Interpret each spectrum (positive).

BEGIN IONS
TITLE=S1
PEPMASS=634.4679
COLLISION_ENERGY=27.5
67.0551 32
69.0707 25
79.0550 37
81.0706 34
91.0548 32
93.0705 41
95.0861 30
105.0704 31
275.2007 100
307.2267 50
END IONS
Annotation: Best ion formula, uncertain: C37H64NO7+. (p = 0.60).
Assigned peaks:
- m/z 307.2267 C19H31O3+
- m/z 275.2007 C18H27O2+
- m/z 105.0704 C8H9+
- m/z 95.0861 C7H11+
- m/z 93.0705 C7H9+
- m/z 91.0548 C7H7+
- m/z 81.0706 C6H9+
- m/z 79.0550 C6H7+
- m/z 69.0707 C5H9+
- m/z 67.0551 C5H7+

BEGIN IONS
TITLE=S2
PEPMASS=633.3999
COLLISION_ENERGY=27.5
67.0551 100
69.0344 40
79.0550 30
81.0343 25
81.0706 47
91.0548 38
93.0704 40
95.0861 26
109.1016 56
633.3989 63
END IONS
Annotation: Fragments with one fitting formula: 109.1016 C8H13+, 95.0861 C7H11+, 93.0704 C7H9+, 91.0548 C7H7+.

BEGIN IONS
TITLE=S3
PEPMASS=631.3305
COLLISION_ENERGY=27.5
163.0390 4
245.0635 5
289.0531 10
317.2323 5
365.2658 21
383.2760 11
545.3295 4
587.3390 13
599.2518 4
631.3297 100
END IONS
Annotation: Best ion formula, uncertain: C29H52NaO13+. (p = 0.74).
Assigned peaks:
- m/z 631.3297 C29H52NaO13+ precursor
- m/z 545.3295 C26H50NaO10+ loss of C3H2O3
- m/z 365.2658 C20H38NaO4+
- m/z 317.2323 C17H33O5+
- m/z 289.0531 C9H14NaO9+
- m/z 245.0635 C8H14NaO7+
- m/z 163.0390 C9H7O3+

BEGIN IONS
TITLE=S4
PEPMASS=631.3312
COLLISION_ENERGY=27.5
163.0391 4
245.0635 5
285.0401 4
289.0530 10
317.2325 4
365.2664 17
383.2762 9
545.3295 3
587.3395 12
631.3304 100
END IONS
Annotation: Unknown.

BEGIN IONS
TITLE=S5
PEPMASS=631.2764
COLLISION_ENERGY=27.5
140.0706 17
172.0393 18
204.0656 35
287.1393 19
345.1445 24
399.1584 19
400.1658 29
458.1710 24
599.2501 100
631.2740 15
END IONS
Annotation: [M+H]+ of C34H38N4O8; a weak lead is C=CC1=C(C)C(=Cc2[nH]c(C3c4[nH]c(CC5NC(=O)C(C)=C5CCO)c(C)c4C(=O)C3C(=O)OC)c(CCC(=O)O)c2C)NC1=O or something close to it. Likely class: Tetrapyrroles and derivatives. (p = 0.51).
Assigned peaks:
- m/z 631.2740 C34H39N4O8+ precursor
- m/z 599.2501 C33H35N4O7+ loss of CH4O
- m/z 458.1710 C26H24N3O5+
- m/z 400.1658 C24H22N3O3+
- m/z 399.1584 C24H21N3O3+•
- m/z 345.1445 C18H21N2O5+
- m/z 287.1393 C16H19N2O3+
- m/z 204.0656 C11H10NO3+
- m/z 172.0393 C10H6NO2+
- m/z 140.0706 C7H10NO2+
Possible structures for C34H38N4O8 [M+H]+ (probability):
- C=CC1=C(C)C(=Cc2[nH]c(C3c4[nH]c(CC5NC(=O)C(C)=C5CCO)c(C)c4C(=O)C3C(=O)OC)c(CCC(=O)O)c2C)NC1=O: 38%
- C=CC1=C(C)C(c2[nH]c(C3c4[nH]c(Cc5[nH]c(C=O)c(C)c5CCO)c(C)c4C(=O)C3C(=O)OC)c(CCC(=O)O)c2C)NC1=O: 6%
- other: 56%

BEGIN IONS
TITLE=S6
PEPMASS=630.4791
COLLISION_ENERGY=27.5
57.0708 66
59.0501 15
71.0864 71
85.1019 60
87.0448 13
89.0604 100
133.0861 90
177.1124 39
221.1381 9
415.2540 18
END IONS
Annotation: [M+NH4]+ of C31H64O11; a weak lead is CCCCCCCCCCCOCCOCCOCCOCCOCCOCCOCCOCCOCCOCCO or something close to it. Likely class: Organooxygen compounds. (p = 0.58).
Assigned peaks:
- m/z 415.2540 C18H39O10+
- m/z 221.1381 C10H21O5+
- m/z 177.1124 C8H17O4+
- m/z 133.0861 C6H13O3+
- m/z 89.0604 C4H9O2+
- m/z 87.0448 C4H7O2+
- m/z 85.1019 C6H13+
- m/z 71.0864 C5H11+
- m/z 59.0501 C3H7O+
- m/z 57.0708 C4H9+
Possible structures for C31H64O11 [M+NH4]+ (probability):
- CCCCCCCCCCCOCCOCCOCCOCCOCCOCCOCCOCCOCCOCCO: 58%
- other: 42%

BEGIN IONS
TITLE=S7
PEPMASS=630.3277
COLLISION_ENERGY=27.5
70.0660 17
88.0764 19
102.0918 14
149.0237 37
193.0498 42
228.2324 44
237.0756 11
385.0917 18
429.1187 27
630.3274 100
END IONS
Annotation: Formula candidates: C34H48NO10+ (score 0.68, explains 83%). Assuming C34H48NO10+: fragments: 429.1187 C22H21O9+, 385.0917 C20H17O8+, 237.0756 C12H13O5+, 228.2324 C14H30NO+, 193.0498 C10H9O4+, 149.0237 C8H5O3+.

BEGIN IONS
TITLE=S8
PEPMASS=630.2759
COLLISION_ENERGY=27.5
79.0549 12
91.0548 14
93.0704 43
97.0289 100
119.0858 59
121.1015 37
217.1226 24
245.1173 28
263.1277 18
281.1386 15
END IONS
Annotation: Best ion formula, uncertain: C29H44NO14+. (p = 0.83).
Assigned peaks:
- m/z 281.1386 C15H21O5+
- m/z 263.1277 C15H19O4+
- m/z 245.1173 C15H17O3+
- m/z 217.1226 C14H17O2+
- m/z 121.1015 C9H13+
- m/z 119.0858 C9H11+
- m/z 97.0289 C5H5O2+
- m/z 93.0704 C7H9+
- m/z 91.0548 C7H7+
- m/z 79.0549 C6H7+

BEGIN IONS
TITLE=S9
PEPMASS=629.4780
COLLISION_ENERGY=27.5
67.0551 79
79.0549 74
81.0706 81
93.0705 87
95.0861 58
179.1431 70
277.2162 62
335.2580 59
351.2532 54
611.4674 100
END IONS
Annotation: Best ion formula, uncertain: C39H65O6+.
Assigned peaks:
- m/z 611.4674 C39H63O5+ loss of H2O
- m/z 351.2532 C21H35O4+
- m/z 335.2580 C21H35O3+
- m/z 277.2162 C18H29O2+
- m/z 179.1431 C12H19O+
- m/z 95.0861 C7H11+
- m/z 93.0705 C7H9+
- m/z 81.0706 C6H9+
- m/z 79.0549 C6H7+
- m/z 67.0551 C5H7+

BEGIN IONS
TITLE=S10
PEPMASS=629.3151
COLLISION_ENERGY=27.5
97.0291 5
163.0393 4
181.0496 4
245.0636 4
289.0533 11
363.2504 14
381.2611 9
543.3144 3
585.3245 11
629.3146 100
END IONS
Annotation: Formula candidates: C29H50NaO13+ (score 0.41, explains 96%). Losses from the precursor: C3H2O3 to 543.3144. Fragments with one fitting formula: 97.0291 C5H5O2+.

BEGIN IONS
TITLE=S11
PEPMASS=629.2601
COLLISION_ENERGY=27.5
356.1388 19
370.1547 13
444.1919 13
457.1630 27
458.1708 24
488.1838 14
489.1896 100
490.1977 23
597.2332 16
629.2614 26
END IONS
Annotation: Formula candidates: C34H37N4O8+ (score 0.20, explains 95%).

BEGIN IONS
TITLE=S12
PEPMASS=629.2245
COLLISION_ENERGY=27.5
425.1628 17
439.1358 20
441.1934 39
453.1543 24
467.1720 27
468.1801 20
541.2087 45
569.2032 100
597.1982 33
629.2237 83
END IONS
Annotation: Best ion formula, uncertain: C33H33N4O9+. (p = 0.59).
Assigned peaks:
- m/z 629.2237 C33H33N4O9+ precursor
- m/z 597.1982 C32H29N4O8+ loss of CH4O
- m/z 569.2032 C31H29N4O7+ loss of C2H4O2
- m/z 541.2087 C30H29N4O6+ loss of C3H4O3
- m/z 467.1720 C27H23N4O4+
- m/z 453.1543 C25H25O8+
- m/z 441.1934 C26H25N4O3+

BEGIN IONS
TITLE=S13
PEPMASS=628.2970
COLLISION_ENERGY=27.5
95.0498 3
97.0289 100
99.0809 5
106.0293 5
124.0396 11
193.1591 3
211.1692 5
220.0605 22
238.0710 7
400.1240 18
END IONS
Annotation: Best ion formula, uncertain: C30H46NO13+. (p = 0.57).
Assigned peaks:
- m/z 400.1240 C17H22NO10+
- m/z 238.0710 C11H12NO5+
- m/z 220.0605 C11H10NO4+
- m/z 211.1692 C13H23O2+
- m/z 99.0809 C6H11O+
- m/z 97.0289 C5H5O2+

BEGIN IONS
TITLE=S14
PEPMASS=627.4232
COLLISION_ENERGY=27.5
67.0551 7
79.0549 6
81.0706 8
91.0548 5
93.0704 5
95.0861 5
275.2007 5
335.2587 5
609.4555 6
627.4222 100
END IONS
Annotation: C36H60NaO7+; most likely C36H60O7 as [M+Na]+. No structure assigned. (p = 0.77).
Assigned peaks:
- m/z 627.4222 C36H60NaO7+ precursor
- m/z 335.2587 C21H35O3+
- m/z 275.2007 C18H27O2+
- m/z 95.0861 C7H11+
- m/z 93.0704 C7H9+
- m/z 91.0548 C7H7+
- m/z 81.0706 C6H9+
- m/z 79.0549 C6H7+
- m/z 67.0551 C5H7+

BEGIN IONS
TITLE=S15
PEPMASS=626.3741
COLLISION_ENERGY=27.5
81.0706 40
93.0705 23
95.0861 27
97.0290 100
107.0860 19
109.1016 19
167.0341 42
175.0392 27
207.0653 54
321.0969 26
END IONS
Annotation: Fragments with one fitting formula: 109.1016 C8H13+, 107.0860 C8H11+, 97.0290 C5H5O2+, 95.0861 C7H11+, 93.0705 C7H9+.

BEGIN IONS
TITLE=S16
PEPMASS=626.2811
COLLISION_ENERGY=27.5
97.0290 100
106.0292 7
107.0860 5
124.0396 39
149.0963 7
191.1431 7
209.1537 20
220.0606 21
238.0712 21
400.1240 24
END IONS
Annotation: Best ion formula, uncertain: C30H44NO13+. (p = 0.63).
Assigned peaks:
- m/z 400.1240 C17H22NO10+
- m/z 238.0712 C11H12NO5+
- m/z 220.0606 C11H10NO4+
- m/z 209.1537 C13H21O2+
- m/z 191.1431 C13H19O+
- m/z 149.0963 C10H13O+
- m/z 124.0396 C6H6NO2+
- m/z 107.0860 C8H11+
- m/z 106.0292 C6H4NO+
- m/z 97.0290 C5H5O2+

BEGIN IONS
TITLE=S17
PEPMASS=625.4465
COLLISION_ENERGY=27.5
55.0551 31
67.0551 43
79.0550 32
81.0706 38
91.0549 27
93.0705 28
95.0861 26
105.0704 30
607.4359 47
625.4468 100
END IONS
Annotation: Best ion formula, uncertain: C39H61O6+. (p = 0.81).
Assigned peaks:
- m/z 625.4468 C39H61O6+ precursor
- m/z 607.4359 C39H59O5+ loss of H2O
- m/z 105.0704 C8H9+
- m/z 95.0861 C7H11+
- m/z 93.0705 C7H9+
- m/z 91.0549 C7H7+
- m/z 81.0706 C6H9+
- m/z 79.0550 C6H7+
- m/z 67.0551 C5H7+
- m/z 55.0551 C4H7+

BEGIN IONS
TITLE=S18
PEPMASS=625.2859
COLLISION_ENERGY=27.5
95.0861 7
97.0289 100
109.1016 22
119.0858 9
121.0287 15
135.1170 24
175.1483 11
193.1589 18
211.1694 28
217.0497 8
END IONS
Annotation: Best ion formula, uncertain: C31H45O13+. (p = 0.59).
Assigned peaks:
- m/z 217.0497 C12H9O4+
- m/z 211.1694 C13H23O2+
- m/z 193.1589 C13H21O+
- m/z 175.1483 C13H19+
- m/z 135.1170 C10H15+
- m/z 121.0287 C7H5O2+
- m/z 119.0858 C9H11+
- m/z 109.1016 C8H13+
- m/z 97.0289 C5H5O2+
- m/z 95.0861 C7H11+

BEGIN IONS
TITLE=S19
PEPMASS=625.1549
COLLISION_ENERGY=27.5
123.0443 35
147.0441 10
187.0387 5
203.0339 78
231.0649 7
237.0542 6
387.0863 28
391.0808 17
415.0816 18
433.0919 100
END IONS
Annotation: Best ion formula, uncertain: C31H29O14+. (p = 0.83).
Assigned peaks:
- m/z 433.0919 C24H17O8+
- m/z 415.0816 C24H15O7+
- m/z 391.0808 C22H15O7+
- m/z 387.0863 C23H15O6+
- m/z 237.0542 C15H9O3+
- m/z 231.0649 C13H11O4+
- m/z 203.0339 C11H7O4+
- m/z 187.0387 C11H7O3+
- m/z 147.0441 C9H7O2+
- m/z 123.0443 C7H7O2+

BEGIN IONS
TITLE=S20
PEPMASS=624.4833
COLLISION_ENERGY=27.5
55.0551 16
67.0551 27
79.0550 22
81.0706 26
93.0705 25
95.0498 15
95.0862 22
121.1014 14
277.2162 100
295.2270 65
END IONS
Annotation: C36H66NO7+; most likely C36H62O7 as [M+NH4]+. No structure assigned. (p = 0.81).
Assigned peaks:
- m/z 295.2270 C18H31O3+
- m/z 277.2162 C18H29O2+
- m/z 121.1014 C9H13+
- m/z 95.0862 C7H11+
- m/z 95.0498 C6H7O+
- m/z 93.0705 C7H9+
- m/z 81.0706 C6H9+
- m/z 79.0550 C6H7+
- m/z 67.0551 C5H7+
- m/z 55.0551 C4H7+
Possible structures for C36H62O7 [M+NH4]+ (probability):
- CCCCCC1OC1CC1OC1CCCCCCCC(=O)OC(=O)CCCCCCCC1OC1CC1OC1CCCCC (in silico): 8%
- CCCCCC1OC1CC=CCCCCCCCC(=O)OOOC(=O)CCCCCCCC=CCC1OC1CCCCC (in silico): 3%
- other: 89%

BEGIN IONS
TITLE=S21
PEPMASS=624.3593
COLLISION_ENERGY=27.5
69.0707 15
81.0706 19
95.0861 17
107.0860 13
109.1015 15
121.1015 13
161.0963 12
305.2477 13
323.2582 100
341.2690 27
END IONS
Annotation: Formula candidates: C29H54NO13+ (score 0.64, explains 81%). If right, neutral C29H50O13, [M+NH4]+. Assuming C29H54NO13+: assigned ions: 341.2690 C20H37O4+, 323.2582 C20H35O3+, 305.2477 C20H33O2+, 161.0963 C11H13O+, 121.1015 C9H13+, 109.1015 C8H13+, 107.0860 C8H11+, 95.0861 C7H11+, 81.0706 C6H9+, 69.0707 C5H9+.

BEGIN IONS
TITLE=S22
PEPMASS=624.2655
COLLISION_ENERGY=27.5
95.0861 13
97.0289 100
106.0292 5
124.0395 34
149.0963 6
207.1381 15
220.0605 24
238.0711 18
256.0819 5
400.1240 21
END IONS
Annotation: Best ion formula, uncertain: C30H42NO13+. (p = 0.83).
Assigned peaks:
- m/z 400.1240 C17H22NO10+
- m/z 256.0819 C11H14NO6+
- m/z 238.0711 C11H12NO5+
- m/z 220.0605 C11H10NO4+
- m/z 207.1381 C13H19O2+
- m/z 149.0963 C10H13O+
- m/z 124.0395 C6H6NO2+
- m/z 106.0292 C6H4NO+
- m/z 97.0289 C5H5O2+
- m/z 95.0861 C7H11+

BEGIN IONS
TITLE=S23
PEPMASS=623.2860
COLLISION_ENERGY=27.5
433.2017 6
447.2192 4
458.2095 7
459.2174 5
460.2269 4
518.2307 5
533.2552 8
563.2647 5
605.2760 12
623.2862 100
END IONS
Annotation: Best ion formula, uncertain: C36H39N4O6+. (p = 0.63).
Assigned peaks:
- m/z 623.2862 C36H39N4O6+ precursor
- m/z 605.2760 C36H37N4O5+ loss of H2O
- m/z 563.2647 C34H35N4O4+ loss of C2H4O2
- m/z 533.2552 C33H33N4O3+ loss of C3H6O3
- m/z 518.2307 C29H32N3O6+
- m/z 460.2269 C32H30NO2+
- m/z 447.2192 C29H27N4O+

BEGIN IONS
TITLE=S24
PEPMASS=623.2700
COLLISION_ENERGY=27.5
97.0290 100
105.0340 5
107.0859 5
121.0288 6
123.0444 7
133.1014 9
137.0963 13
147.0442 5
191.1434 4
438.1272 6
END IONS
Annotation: Best ion formula, uncertain: C31H43O13+. (p = 0.83).
Assigned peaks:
- m/z 147.0442 C9H7O2+
- m/z 137.0963 C9H13O+
- m/z 133.1014 C10H13+
- m/z 123.0444 C7H7O2+
- m/z 121.0288 C7H5O2+
- m/z 107.0859 C8H11+
- m/z 105.0340 C7H5O+
- m/z 97.0290 C5H5O2+

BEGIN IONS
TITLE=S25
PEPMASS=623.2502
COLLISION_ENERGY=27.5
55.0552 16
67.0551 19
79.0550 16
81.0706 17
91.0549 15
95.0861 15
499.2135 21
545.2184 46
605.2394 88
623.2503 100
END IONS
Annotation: C35H35N4O7+; most likely C35H34N4O7 as [M+H]+. No structure assigned. (p = 0.81).
Assigned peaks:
- m/z 623.2503 C35H35N4O7+ precursor
- m/z 605.2394 C35H33N4O6+ loss of H2O
- m/z 545.2184 C33H29N4O4+ loss of C2H6O3
- m/z 95.0861 C7H11+
- m/z 91.0549 C7H7+
- m/z 81.0706 C6H9+
- m/z 79.0550 C6H7+
- m/z 67.0551 C5H7+
- m/z 55.0552 C4H7+

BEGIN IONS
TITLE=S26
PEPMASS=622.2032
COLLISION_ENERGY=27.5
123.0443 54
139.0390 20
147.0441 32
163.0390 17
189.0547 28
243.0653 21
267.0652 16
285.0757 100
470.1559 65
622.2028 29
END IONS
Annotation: Formula candidates: C31H32N3O11+ (score 0.18, explains 100%). Fragments with one fitting formula: 139.0390 C7H7O3+, 123.0443 C7H7O2+.

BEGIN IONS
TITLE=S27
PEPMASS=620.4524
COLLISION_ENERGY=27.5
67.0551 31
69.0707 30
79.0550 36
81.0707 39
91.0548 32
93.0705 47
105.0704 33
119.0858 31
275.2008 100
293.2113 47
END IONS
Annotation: Best ion formula, uncertain: C36H62NO7+. (p = 0.81).
Assigned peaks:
- m/z 293.2113 C18H29O3+
- m/z 275.2008 C18H27O2+
- m/z 119.0858 C9H11+
- m/z 105.0704 C8H9+
- m/z 93.0705 C7H9+
- m/z 91.0548 C7H7+
- m/z 81.0707 C6H9+
- m/z 79.0550 C6H7+
- m/z 69.0707 C5H9+
- m/z 67.0551 C5H7+

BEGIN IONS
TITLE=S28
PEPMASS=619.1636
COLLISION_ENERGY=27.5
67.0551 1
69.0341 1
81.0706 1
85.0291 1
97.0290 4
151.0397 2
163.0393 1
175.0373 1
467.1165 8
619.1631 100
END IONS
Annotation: Best ion formula, uncertain: C27H32NaO15+. (p = 0.82).
Assigned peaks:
- m/z 619.1631 C27H32NaO15+ precursor
- m/z 467.1165 C19H24NaO12+
- m/z 175.0373 C8H8NaO3+
- m/z 163.0393 C9H7O3+
- m/z 151.0397 C8H7O3+
- m/z 97.0290 C5H5O2+
- m/z 85.0291 C4H5O2+
- m/z 81.0706 C6H9+
- m/z 69.0341 C4H5O+
- m/z 67.0551 C5H7+

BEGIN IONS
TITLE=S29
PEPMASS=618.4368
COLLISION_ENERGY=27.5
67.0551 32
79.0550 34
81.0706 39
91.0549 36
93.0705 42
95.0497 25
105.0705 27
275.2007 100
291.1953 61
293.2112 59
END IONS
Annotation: C36H60NO7+; most likely C36H56O7 as [M+NH4]+. No structure assigned. (p = 0.82).
Assigned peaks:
- m/z 293.2112 C18H29O3+
- m/z 291.1953 C18H27O3+
- m/z 275.2007 C18H27O2+
- m/z 105.0705 C8H9+
- m/z 95.0497 C6H7O+
- m/z 93.0705 C7H9+
- m/z 91.0549 C7H7+
- m/z 81.0706 C6H9+
- m/z 79.0550 C6H7+
- m/z 67.0551 C5H7+

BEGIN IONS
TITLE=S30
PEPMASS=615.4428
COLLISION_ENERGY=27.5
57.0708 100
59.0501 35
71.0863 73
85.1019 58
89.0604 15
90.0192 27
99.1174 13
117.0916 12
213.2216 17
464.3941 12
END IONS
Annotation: Fragments with one fitting formula: 117.0916 C6H13O2+, 99.1174 C7H15+, 89.0604 C4H9O2+, 85.1019 C6H13+.

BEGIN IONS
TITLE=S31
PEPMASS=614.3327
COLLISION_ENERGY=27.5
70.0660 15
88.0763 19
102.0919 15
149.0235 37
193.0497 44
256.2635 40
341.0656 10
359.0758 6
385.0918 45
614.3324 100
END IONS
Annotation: Formula candidates: C34H48NO9+ (score 0.64, explains 81%). Assuming C34H48NO9+: fragments: 385.0918 C20H17O8+, 359.0758 C18H15O8+, 341.0656 C18H13O7+, 256.2635 C16H34NO+, 193.0497 C10H9O4+, 149.0235 C8H5O3+.

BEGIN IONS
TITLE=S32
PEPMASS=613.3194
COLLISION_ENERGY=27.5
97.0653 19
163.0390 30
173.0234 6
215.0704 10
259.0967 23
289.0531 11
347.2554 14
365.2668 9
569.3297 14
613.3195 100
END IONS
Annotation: Formula candidates: C29H50NaO12+ (score 0.10, explains 93%). Losses from the precursor: CO2 to 569.3297. Fragments with one fitting formula: 97.0653 C6H9O+.

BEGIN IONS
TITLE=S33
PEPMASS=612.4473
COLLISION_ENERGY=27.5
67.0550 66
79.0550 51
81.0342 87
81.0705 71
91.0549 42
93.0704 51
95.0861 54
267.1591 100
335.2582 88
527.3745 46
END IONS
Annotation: C34H62NO8+; most likely C34H58O8 as [M+NH4]+. No structure assigned. (p = 0.81).
Assigned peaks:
- m/z 527.3745 C33H51O5+ loss of CH11NO3
- m/z 335.2582 C21H35O3+
- m/z 267.1591 C15H23O4+
- m/z 95.0861 C7H11+
- m/z 93.0704 C7H9+
- m/z 91.0549 C7H7+
- m/z 81.0705 C6H9+
- m/z 81.0342 C5H5O+
- m/z 79.0550 C6H7+
- m/z 67.0550 C5H7+

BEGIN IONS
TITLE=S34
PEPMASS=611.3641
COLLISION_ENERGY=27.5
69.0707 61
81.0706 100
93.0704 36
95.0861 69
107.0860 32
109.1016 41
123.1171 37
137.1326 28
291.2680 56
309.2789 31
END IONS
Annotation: Best ion formula, uncertain: C29H55O13+. (p = 0.64).
Assigned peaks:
- m/z 309.2789 C20H37O2+
- m/z 291.2680 C20H35O+
- m/z 137.1326 C10H17+
- m/z 123.1171 C9H15+
- m/z 109.1016 C8H13+
- m/z 107.0860 C8H11+
- m/z 95.0861 C7H11+
- m/z 93.0704 C7H9+
- m/z 81.0706 C6H9+
- m/z 69.0707 C5H9+

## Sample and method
Study organism: Coffea arabica
Acquired on: Q Exactive
Data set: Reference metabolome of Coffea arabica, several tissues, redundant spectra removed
